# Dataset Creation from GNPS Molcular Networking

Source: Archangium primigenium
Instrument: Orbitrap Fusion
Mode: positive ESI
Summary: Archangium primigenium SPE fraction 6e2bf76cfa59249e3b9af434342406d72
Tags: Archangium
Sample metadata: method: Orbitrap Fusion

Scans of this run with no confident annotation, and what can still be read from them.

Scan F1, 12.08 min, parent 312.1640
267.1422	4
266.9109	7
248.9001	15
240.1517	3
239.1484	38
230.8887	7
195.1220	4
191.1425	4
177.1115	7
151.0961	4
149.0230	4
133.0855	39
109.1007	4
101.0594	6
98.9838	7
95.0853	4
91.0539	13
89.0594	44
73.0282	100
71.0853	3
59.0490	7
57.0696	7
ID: Likely formula C12H22O8 ([M+NH4]+, ion C12H26NO8+). Confidence 0.77.
Peak assignments: 57.0696 C4H9+; 59.0490 C3H7O+; 73.0282 C3H5O2+; 89.0594 C4H9O2+; 91.0539 C7H7+; 101.0594 C5H9O2+; 109.1007 C8H13+; 133.0855 C6H13O3+; 149.0230 C8H5O3+; 151.0961 C6H15O4+; 177.1115 C8H17O4+; 239.1484 C10H23O6+ (loss of C2H3NO2); 267.1422 C11H23O7+ (loss of CH3NO)
Chance of each structure for C12H22O8 [M+NH4]+: O=COCCOCCOCCOCCOCCOC=O (in silico) 0.14; O=C(O)CCOCCOCCOCCOCCC(=O)O 0.07; other 0.79

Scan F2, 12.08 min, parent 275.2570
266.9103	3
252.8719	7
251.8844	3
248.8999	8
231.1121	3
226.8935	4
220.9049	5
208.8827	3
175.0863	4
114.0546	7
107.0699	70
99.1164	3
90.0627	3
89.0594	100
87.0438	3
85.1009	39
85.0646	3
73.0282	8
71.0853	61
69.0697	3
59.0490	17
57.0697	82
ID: Likely 2-(2-dodecoxyethoxy)ethanol, CCCCCCCCCCCCOCCOCCO or a close isomer (C16H34O3, [M+H]+). Class: Organooxygen compounds. Confidence 0.77.
Peak assignments: 57.0697 C4H9+; 59.0490 C3H7O+; 71.0853 C5H11+; 73.0282 C3H5O2+; 85.1009 C6H13+; 107.0699 C4H11O3+
Chance of each structure for C16H34O3 [M+H]+: 2-(2-dodecoxyethoxy)ethanol, CCCCCCCCCCCCOCCOCCO 0.77; other 0.23

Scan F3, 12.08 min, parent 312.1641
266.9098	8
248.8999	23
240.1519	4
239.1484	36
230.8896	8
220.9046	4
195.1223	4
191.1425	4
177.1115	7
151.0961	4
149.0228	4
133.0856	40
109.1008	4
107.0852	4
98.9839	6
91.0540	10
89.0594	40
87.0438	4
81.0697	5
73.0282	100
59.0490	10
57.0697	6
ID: Likely formula C12H22O8 ([M+NH4]+, ion C12H26NO8+). Confidence 0.77.
Peak assignments: 57.0697 C4H9+; 59.0490 C3H7O+; 73.0282 C3H5O2+; 81.0697 C6H9+; 87.0438 C4H7O2+; 89.0594 C4H9O2+; 91.0540 C7H7+; 109.1008 C8H13+; 133.0856 C6H13O3+; 177.1115 C8H17O4+; 239.1484 C10H23O6+ (loss of C2H3NO2)
Chance of each structure for C12H22O8 [M+NH4]+: O=COCCOCCOCCOCCOCCOC=O (in silico) 0.14; O=C(O)CCOCCOCCOCCOCCC(=O)O 0.07; other 0.79

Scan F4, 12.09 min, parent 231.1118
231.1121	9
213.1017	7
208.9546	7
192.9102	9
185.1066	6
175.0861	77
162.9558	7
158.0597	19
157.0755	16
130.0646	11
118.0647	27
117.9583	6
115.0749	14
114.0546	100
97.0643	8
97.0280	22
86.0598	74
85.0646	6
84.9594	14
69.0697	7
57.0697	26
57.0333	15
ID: Tentatively N-[2-(1H-indol-3-yl)-2-oxoethyl]propanamide, CCC(=O)NCC(=O)c1c[nH]c2ccccc12 or a related isomer (C13H14N2O2, [M+H]+). Class: Indoles and derivatives. Confidence 0.51.
Peak assignments: 57.0333 C3H5O+; 57.0697 C4H9+; 69.0697 C5H9+; 85.0646 C5H9O+; 86.0598 C4H8NO+; 97.0280 C5H5O2+; 97.0643 C6H9O+; 114.0546 C5H8NO2+; 115.0749 C6H11O2+; 118.0647 C8H8N+; 130.0646 C9H8N+; 157.0755 C10H9N2+ (loss of C3H6O2); 158.0597 C10H8NO+ (loss of C3H7NO); 175.0861 C10H11N2O+ (loss of C3H4O); 185.1066 C12H13N2+ (loss of CH2O2); 213.1017 C13H13N2O+ (loss of H2O); 231.1121 C13H15N2O2+ precursor
Chance of each structure for C13H14N2O2 [M+H]+: N-[2-(1H-indol-3-yl)-2-oxoethyl]propanamide, CCC(=O)NCC(=O)c1c[nH]c2ccccc12 0.27; other 0.73

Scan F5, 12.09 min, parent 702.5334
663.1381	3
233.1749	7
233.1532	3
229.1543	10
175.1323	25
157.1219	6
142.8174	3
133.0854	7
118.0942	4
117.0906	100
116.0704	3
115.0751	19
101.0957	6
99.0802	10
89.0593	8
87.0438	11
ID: Likely formula C35H72O12 ([M+NH4]+, ion C35H76NO12+). Class: Organooxygen compounds. Confidence 0.82.
Peak assignments: 87.0438 C4H7O2+; 89.0593 C4H9O2+; 99.0802 C6H11O+; 101.0957 C6H13O+; 115.0751 C6H11O2+; 117.0906 C6H13O2+; 133.0854 C6H13O3+; 157.1219 C9H17O2+; 175.1323 C9H19O3+

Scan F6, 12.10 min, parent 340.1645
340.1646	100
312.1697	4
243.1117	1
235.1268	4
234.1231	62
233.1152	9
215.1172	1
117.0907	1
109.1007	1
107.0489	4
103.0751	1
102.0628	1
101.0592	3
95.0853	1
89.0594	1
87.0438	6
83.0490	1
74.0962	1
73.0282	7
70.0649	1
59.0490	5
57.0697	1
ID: Likely formula C19H21N3O3 ([M+H]+, ion C19H22N3O3+). Confidence 0.78.
Peak assignments: 59.0490 C3H7O+; 73.0282 C3H5O2+; 87.0438 C4H7O2+; 101.0592 C5H9O2+; 107.0489 C7H7O+; 233.1152 C12H15N3O2+•; 234.1231 C12H16N3O2+; 312.1697 C18H22N3O2+ (loss of CO); 340.1646 C19H22N3O3+ precursor

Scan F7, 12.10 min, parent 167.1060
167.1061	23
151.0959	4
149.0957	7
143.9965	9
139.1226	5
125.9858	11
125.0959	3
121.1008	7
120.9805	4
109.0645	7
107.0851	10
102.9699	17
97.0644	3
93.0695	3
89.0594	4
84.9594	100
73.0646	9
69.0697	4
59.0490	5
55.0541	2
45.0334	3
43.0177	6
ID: Likely formula C10H14O2 ([M+H]+, ion C10H15O2+). Much of the strong signal is not assigned to this ion.

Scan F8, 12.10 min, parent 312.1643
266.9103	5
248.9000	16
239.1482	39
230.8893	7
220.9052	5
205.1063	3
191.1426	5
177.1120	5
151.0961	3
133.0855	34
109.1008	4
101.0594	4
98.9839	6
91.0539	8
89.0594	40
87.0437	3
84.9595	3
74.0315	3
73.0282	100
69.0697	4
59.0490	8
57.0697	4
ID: Likely formula C12H22O8 ([M+NH4]+, ion C12H26NO8+). Confidence 0.77.
Peak assignments: 59.0490 C3H7O+; 69.0697 C5H9+; 73.0282 C3H5O2+; 89.0594 C4H9O2+; 91.0539 C7H7+; 133.0855 C6H13O3+; 177.1120 C8H17O4+; 239.1482 C10H23O6+ (loss of C2H3NO2)
Chance of each structure for C12H22O8 [M+NH4]+: O=COCCOCCOCCOCCOCCOC=O (in silico) 0.14; O=C(O)CCOCCOCCOCCOCCC(=O)O 0.07; other 0.79

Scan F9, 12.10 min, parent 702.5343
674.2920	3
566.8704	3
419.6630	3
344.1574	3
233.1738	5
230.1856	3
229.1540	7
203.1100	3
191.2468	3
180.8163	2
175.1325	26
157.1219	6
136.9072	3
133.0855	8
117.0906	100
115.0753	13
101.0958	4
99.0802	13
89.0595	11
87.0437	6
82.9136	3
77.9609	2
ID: Likely formula C35H72O12 ([M+NH4]+, ion C35H76NO12+). Class: Organooxygen compounds. Confidence 0.81.
Peak assignments: 87.0437 C4H7O2+; 89.0595 C4H9O2+; 99.0802 C6H11O+; 115.0753 C6H11O2+; 117.0906 C6H13O2+; 133.0855 C6H13O3+; 157.1219 C9H17O2+; 175.1325 C9H19O3+; 233.1738 C12H25O4+

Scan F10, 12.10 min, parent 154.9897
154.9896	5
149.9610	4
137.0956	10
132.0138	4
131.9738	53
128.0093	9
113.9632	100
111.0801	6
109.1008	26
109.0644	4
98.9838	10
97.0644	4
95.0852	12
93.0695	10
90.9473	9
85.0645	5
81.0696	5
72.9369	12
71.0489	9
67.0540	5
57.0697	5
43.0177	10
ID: Likely iron adduct ion: FeC4H7N2O+. Confidence 0.95.

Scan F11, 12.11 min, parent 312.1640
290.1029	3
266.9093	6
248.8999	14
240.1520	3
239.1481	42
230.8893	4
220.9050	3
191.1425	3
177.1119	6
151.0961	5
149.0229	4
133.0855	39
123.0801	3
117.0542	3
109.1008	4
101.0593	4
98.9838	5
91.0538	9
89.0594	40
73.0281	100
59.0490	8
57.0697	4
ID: Likely formula C12H22O8 ([M+NH4]+, ion C12H26NO8+). Confidence 0.78.
Peak assignments: 59.0490 C3H7O+; 73.0281 C3H5O2+; 89.0594 C4H9O2+; 91.0538 C7H7+; 109.1008 C8H13+; 133.0855 C6H13O3+; 149.0229 C8H5O3+; 151.0961 C6H15O4+; 177.1119 C8H17O4+; 239.1481 C10H23O6+ (loss of C2H3NO2)
Chance of each structure for C12H22O8 [M+NH4]+: O=COCCOCCOCCOCCOCCOC=O (in silico) 0.14; O=C(O)CCOCCOCCOCCOCCC(=O)O 0.07; other 0.79

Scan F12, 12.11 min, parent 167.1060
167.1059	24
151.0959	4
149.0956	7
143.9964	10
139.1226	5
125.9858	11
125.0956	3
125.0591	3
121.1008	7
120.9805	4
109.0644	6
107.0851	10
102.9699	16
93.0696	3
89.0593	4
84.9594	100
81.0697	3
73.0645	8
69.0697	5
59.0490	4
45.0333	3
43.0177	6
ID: Likely formula C10H14O2 ([M+H]+, ion C10H15O2+). Much of the strong signal is not assigned to this ion.

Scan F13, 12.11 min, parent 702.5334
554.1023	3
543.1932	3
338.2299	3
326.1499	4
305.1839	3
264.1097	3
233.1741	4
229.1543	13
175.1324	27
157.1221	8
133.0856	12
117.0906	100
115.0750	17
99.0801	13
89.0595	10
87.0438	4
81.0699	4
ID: Likely formula C35H72O12 ([M+NH4]+, ion C35H76NO12+). Class: Organooxygen compounds. Confidence 0.82.
Peak assignments: 87.0438 C4H7O2+; 89.0595 C4H9O2+; 99.0801 C6H11O+; 115.0750 C6H11O2+; 117.0906 C6H13O2+; 133.0856 C6H13O3+; 157.1221 C9H17O2+; 175.1324 C9H19O3+

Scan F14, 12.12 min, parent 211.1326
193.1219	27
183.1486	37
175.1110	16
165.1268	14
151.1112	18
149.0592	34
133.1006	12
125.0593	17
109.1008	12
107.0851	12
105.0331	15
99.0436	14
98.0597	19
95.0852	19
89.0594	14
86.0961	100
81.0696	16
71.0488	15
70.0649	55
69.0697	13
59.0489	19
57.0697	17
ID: Precursor loses H2O to 193.1219, 2 H2O to 175.1110, CH2O2 to 165.1268, C2H4O2 to 151.1112. By mass alone: 165.1268 C11H17O+, 151.1112 C10H15O+, 133.1006 C10H13+, 125.0593 C7H9O2+, 109.1008 C8H13+, 107.0851 C8H11+, 99.0436 C5H7O2+, 95.0852 C7H11+, 89.0594 C4H9O2+, 86.0961 C5H12N+, 81.0696 C6H9+, 71.0488 C4H7O+, 69.0697 C5H9+, 59.0489 C3H7O+, 57.0697 C4H9+. Commonly read as 86.0961 (leucine or isoleucine immonium), though other structures fit.

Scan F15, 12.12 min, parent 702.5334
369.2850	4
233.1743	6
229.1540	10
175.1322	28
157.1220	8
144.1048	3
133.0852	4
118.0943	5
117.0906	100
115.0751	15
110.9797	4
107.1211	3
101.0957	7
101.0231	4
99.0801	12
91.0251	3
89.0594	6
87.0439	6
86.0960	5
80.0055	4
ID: Likely formula C35H72O12 ([M+NH4]+, ion C35H76NO12+). Class: Organooxygen compounds. Confidence 0.81.
Peak assignments: 87.0439 C4H7O2+; 89.0594 C4H9O2+; 99.0801 C6H11O+; 101.0957 C6H13O+; 115.0751 C6H11O2+; 117.0906 C6H13O2+; 133.0852 C6H13O3+; 157.1220 C9H17O2+; 175.1322 C9H19O3+; 233.1743 C12H25O4+

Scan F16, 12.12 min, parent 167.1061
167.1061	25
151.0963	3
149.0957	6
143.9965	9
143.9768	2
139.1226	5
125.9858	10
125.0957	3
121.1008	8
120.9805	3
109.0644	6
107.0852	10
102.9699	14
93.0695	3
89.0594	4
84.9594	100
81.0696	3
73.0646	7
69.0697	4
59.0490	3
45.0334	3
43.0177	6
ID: Likely formula C10H14O2 ([M+H]+, ion C10H15O2+). Much of the strong signal is not assigned to this ion.

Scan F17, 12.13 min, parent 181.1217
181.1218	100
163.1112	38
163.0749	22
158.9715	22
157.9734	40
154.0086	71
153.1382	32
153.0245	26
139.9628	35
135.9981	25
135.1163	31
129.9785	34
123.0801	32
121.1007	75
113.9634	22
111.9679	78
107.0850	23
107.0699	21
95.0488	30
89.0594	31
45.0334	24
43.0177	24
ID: Likely formula C11H16O2 ([M+H]+, ion C11H17O2+).

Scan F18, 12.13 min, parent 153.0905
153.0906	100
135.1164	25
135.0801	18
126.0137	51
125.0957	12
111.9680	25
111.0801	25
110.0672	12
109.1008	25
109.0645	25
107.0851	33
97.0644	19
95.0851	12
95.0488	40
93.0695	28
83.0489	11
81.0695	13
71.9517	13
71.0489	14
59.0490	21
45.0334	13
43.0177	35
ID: Likely formula C9H12O2 ([M+H]+, ion C9H13O2+). Confidence 0.94.
Peak assignments: 43.0177 C2H3O+; 45.0334 C2H5O+; 59.0490 C3H7O+ (loss of C6H6O); 71.0489 C4H7O+ (loss of C5H6O); 81.0695 C6H9+ (loss of C3H4O2); 83.0489 C5H7O+ (loss of C4H6O); 93.0695 C7H9+ (loss of C2H4O2); 95.0488 C6H7O+ (loss of C3H6O); 95.0851 C7H11+ (loss of C2H2O2); 97.0644 C6H9O+ (loss of C3H4O); 107.0851 C8H11+ (loss of CH2O2); 109.0645 C7H9O+ (loss of C2H4O); 109.1008 C8H13+ (loss of CO2); 111.0801 C7H11O+ (loss of C2H2O); 125.0957 C8H13O+ (loss of CO); 135.0801 C9H11O+ (loss of H2O); 153.0906 C9H13O2+ precursor

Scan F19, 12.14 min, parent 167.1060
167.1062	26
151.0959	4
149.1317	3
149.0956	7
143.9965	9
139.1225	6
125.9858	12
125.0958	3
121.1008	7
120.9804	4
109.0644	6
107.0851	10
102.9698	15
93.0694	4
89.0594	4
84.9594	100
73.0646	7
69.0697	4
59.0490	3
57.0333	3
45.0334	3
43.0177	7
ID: Ion formula probably C10H15O2+. Much of the strong signal is not assigned to this ion.

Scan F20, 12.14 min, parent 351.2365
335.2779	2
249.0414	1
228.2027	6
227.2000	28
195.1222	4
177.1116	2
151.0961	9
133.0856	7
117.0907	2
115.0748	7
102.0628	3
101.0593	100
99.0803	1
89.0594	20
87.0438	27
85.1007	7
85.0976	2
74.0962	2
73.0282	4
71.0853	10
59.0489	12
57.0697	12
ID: Likely formula C17H34O7 ([M+H]+, ion C17H35O7+). Confidence 0.89.
Peak assignments: 57.0697 C4H9+; 59.0489 C3H7O+; 71.0853 C5H11+; 85.1007 C6H13+; 87.0438 C4H7O2+; 89.0594 C4H9O2+; 101.0593 C5H9O2+; 115.0748 C6H11O2+; 133.0856 C6H13O3+; 151.0961 C6H15O4+; 227.2000 C14H27O2+

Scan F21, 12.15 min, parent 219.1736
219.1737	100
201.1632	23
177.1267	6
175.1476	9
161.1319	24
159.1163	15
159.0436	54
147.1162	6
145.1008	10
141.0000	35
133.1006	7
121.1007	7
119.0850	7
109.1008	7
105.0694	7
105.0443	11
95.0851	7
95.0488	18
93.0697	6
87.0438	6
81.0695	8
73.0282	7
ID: The ion is C15H23O+. Confidence 0.99.
Peak assignments: 81.0695 C6H9+; 93.0697 C7H9+; 95.0488 C6H7O+; 95.0851 C7H11+; 105.0694 C8H9+; 109.1008 C8H13+; 119.0850 C9H11+; 121.1007 C9H13+ (loss of C6H10O); 133.1006 C10H13+ (loss of C5H10O); 145.1008 C11H13+ (loss of C4H10O); 147.1162 C11H15+ (loss of C4H8O); 159.1163 C12H15+ (loss of C3H8O); 161.1319 C12H17+ (loss of C3H6O); 175.1476 C13H19+ (loss of C2H4O); 177.1267 C12H17O+ (loss of C3H6); 201.1632 C15H21+ (loss of H2O); 219.1737 C15H23O+ precursor

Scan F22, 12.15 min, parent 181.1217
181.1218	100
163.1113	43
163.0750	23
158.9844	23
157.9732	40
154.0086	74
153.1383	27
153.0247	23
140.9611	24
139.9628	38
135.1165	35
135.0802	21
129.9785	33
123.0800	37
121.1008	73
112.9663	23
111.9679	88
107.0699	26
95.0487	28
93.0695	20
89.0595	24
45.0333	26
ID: Likely formula C11H16O2 ([M+H]+, ion C11H17O2+).
